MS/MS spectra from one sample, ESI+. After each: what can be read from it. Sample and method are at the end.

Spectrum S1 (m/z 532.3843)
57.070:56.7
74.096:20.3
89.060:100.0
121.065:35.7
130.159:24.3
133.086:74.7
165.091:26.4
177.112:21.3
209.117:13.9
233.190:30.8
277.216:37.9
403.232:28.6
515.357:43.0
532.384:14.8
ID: Tentative composition C28H54NO8+. Confidence 0.83. Observed at 354 s.
Peak formulas, by exact mass: m/z 57.070 C4H9+ | m/z 121.065 C8H9O+ | m/z 165.091 C10H13O2+ | m/z 209.117 C12H17O3+ | m/z 233.190 C16H25O+ | m/z 277.216 C18H29O2+ | m/z 403.232 C20H35O8+ (C8H19N lost) | m/z 515.357 C28H51O8+ (NH3 lost) | m/z 532.384 precursor

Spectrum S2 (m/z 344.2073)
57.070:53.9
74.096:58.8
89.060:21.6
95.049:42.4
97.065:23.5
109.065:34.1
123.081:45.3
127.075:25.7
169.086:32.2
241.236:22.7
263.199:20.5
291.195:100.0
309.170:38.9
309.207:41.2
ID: The ion is C17H30NO6+. This scan alone may not settle the call. Confidence 0.95. Observed at 354 s.
Peak formulas, by exact mass: m/z 57.070 C4H9+ | m/z 89.060 C4H9O2+ | m/z 95.049 C6H7O+ | m/z 97.065 C6H9O+ | m/z 109.065 C7H9O+ | m/z 123.081 C8H11O+ | m/z 127.075 C7H11O2+ | m/z 169.086 C9H13O3+ (C8H17NO3 lost) | m/z 309.170 C17H25O5+ (H2O + NH3 lost)

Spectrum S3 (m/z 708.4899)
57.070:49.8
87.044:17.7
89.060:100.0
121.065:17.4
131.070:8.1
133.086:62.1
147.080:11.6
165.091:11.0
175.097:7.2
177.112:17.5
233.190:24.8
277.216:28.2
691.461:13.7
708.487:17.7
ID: [M+NH4]+ of C36H66O12; best candidate, uncertain: Octoxynol-11, CC(C)(C)CC(C)(C)c1ccc(OCCOCCOCCOCCOCCOCCOCCOCCOCCOCCOCCO)cc1. Likely class: Benzene and substituted derivatives. Confidence 0.65. Observed at 359 s.
Chance of each structure for C36H66O12 [M+NH4]+: Octoxynol-11, CC(C)(C)CC(C)(C)c1ccc(OCCOCCOCCOCCOCCOCCOCCOCCOCCOCCOCCO)cc1: 0.65 | CCCCCCCCc1ccc(OCCOCCOCCOCCOCCOCCOCCOCCOCCOCCOCCO)cc1: 0.03 | not listed: 0.32
Peak formulas, by exact mass: m/z 57.070 C4H9+ | m/z 87.044 C4H7O2+ | m/z 89.060 C4H9O2+ | m/z 121.065 C8H9O+ | m/z 131.070 C6H11O3+ | m/z 133.086 C6H13O3+ | m/z 147.080 C10H11O+ | m/z 165.091 C10H13O2+ | m/z 175.097 C8H15O4+ | m/z 177.112 C8H17O4+ | m/z 233.190 C16H25O+ | m/z 277.216 C18H29O2+ | m/z 691.461 C36H67O12+ (NH3 lost) | m/z 708.487 precursor

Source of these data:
Organism listed for the study: Cyanobacteria
MS platform: Q Exactive
Preparation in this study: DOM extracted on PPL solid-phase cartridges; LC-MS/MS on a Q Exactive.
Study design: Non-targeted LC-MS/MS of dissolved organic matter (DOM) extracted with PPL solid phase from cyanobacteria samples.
Material: dissolved organic matter PPL extract
Extract: PPL solid phase extraction
Dataset: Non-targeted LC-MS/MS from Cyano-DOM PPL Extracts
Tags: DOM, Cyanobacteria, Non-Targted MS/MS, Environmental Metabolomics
